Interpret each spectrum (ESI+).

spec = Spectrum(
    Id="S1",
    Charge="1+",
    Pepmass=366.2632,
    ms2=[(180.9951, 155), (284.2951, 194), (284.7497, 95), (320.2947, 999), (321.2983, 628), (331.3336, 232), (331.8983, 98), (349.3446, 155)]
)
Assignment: Best ion formula, uncertain: C21H36NO4+. A better scan would help confirm this. It comes off at 1789 s.

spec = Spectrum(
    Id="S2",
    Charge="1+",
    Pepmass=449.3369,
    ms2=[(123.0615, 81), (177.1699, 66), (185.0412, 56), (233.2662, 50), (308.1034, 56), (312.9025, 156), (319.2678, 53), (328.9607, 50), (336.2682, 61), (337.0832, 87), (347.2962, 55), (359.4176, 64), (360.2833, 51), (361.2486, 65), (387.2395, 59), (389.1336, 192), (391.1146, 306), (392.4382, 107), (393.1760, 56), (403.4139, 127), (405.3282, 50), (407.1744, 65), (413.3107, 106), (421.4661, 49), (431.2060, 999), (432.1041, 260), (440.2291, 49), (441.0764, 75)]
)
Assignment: Best ion formula, uncertain: C26H45N2O4+. A better scan would help confirm this. Much of the strong signal is not assigned to this ion. It comes off at 1776 s.

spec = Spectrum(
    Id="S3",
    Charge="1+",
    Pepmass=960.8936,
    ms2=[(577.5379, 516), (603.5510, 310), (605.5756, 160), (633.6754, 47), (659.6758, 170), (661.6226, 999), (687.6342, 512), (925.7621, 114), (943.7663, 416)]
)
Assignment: The ion is C61H118NO6+. It comes off at 1788 s.

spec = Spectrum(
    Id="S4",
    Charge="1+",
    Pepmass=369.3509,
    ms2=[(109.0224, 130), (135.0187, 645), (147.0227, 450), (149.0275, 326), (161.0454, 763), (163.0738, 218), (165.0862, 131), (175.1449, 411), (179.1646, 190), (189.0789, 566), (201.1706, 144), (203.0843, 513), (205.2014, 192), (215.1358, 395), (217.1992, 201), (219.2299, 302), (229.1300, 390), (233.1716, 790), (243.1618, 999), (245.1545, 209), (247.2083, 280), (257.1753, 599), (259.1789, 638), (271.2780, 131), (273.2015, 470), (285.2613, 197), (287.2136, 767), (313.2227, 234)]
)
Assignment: The ion is C27H45+. A better scan would help confirm this. Much of the strong signal is not assigned to this ion. It comes off at 1781 s.

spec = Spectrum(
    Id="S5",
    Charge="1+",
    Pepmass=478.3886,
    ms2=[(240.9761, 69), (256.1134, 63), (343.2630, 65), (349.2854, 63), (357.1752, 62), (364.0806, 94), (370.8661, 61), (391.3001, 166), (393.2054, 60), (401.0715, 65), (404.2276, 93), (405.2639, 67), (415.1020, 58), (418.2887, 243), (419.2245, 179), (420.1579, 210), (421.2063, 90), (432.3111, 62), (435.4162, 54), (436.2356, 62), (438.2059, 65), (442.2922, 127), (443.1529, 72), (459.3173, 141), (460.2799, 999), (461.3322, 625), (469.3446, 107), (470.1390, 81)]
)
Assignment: Best ion formula, uncertain: C29H52NO4+. Much of the strong signal is not assigned to this ion. It comes off at 1792 s.

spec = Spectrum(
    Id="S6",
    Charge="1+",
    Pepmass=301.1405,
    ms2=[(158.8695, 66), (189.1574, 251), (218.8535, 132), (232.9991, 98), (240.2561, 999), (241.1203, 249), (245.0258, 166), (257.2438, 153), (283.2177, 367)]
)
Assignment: Best ion formula, uncertain: C16H22NaO4+. A better scan would help confirm this. Much of the strong signal is not assigned to this ion. It comes off at 1784 s.

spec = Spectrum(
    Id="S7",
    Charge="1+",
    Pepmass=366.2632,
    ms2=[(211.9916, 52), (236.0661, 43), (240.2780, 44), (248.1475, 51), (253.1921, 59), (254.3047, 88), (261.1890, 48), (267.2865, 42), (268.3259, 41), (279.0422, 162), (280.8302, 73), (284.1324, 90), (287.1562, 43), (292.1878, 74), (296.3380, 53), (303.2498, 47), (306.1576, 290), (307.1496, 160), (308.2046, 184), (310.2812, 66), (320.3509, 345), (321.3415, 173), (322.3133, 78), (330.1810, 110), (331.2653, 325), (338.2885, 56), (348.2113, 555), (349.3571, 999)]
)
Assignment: Best ion formula, uncertain: C21H36NO4+. A better scan would help confirm this. Much of the strong signal is not assigned to this ion. It comes off at 1789 s.

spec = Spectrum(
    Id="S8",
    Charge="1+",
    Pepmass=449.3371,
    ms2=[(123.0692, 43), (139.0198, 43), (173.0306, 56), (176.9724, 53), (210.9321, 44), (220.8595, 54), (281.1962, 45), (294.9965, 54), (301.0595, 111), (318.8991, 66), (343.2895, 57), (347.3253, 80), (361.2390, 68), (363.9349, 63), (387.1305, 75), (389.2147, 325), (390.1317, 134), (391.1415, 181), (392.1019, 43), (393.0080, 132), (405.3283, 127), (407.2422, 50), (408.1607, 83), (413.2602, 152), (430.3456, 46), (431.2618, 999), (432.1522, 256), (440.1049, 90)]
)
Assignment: Best ion formula, uncertain: C26H45N2O4+. A better scan would help confirm this. Much of the strong signal is not assigned to this ion. It comes off at 1787 s.

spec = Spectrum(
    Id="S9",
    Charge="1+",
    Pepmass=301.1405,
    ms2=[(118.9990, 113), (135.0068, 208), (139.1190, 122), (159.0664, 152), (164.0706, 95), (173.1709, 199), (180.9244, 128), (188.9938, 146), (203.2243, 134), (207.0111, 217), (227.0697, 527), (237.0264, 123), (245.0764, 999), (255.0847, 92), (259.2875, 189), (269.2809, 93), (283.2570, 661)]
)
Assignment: Best ion formula, uncertain: C16H22NaO4+. A better scan would help confirm this. Much of the strong signal is not assigned to this ion. It comes off at 1774 s.

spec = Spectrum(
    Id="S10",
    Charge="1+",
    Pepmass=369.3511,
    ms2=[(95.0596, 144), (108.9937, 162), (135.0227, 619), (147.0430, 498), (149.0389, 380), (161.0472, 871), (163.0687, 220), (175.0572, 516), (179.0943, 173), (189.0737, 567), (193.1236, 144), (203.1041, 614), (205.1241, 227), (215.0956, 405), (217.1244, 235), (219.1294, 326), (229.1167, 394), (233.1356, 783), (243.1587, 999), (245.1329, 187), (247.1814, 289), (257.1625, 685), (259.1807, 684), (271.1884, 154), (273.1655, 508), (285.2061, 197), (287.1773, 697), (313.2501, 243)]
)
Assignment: The ion is C27H45+. A better scan would help confirm this. Much of the strong signal is not assigned to this ion. It comes off at 1791 s.

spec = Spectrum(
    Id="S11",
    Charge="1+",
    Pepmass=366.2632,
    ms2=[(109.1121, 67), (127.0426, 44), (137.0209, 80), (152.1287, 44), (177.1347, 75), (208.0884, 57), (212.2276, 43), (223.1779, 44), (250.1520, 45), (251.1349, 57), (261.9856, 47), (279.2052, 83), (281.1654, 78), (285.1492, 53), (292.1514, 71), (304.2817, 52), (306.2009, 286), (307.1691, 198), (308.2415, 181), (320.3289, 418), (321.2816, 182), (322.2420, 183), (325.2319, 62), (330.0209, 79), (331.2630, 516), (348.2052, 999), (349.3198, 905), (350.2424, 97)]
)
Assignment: The ion is C21H36NO4+. A better scan would help confirm this. Much of the strong signal is not assigned to this ion. It comes off at 1777 s.

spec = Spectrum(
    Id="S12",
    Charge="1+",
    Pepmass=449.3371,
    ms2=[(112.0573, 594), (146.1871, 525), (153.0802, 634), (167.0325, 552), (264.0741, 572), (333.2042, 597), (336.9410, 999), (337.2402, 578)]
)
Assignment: Best ion formula, uncertain: C26H45N2O4+. A better scan would help confirm this. It comes off at 1786 s.

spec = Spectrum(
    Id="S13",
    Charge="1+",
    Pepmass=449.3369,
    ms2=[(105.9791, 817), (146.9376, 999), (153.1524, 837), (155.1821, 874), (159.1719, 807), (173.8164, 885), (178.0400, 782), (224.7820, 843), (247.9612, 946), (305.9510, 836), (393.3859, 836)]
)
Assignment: Best ion formula, uncertain: C26H45N2O4+. A better scan would help confirm this. It comes off at 1775 s.

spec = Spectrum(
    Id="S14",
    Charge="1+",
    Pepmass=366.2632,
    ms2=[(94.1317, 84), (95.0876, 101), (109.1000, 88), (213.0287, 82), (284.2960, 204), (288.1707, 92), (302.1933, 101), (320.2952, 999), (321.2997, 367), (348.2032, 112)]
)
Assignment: Best ion formula, uncertain: C21H36NO4+. A better scan would help confirm this. It comes off at 1776 s.

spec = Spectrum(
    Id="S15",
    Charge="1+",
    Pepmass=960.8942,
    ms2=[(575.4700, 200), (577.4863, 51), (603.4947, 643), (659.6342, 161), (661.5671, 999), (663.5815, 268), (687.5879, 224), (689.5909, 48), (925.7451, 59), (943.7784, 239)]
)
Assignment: The ion is C61H118NO6+. Likely class: Glycerolipids. A better scan would help confirm this. (p = 0.98). It comes off at 1796 s.
Assigned peaks: 663.5815 = C41H77NO5+•; 661.5671 = C41H75NO5+•; 659.6342 = C44H83O3+

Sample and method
Acquired on: LTQ Velos ETD
Sample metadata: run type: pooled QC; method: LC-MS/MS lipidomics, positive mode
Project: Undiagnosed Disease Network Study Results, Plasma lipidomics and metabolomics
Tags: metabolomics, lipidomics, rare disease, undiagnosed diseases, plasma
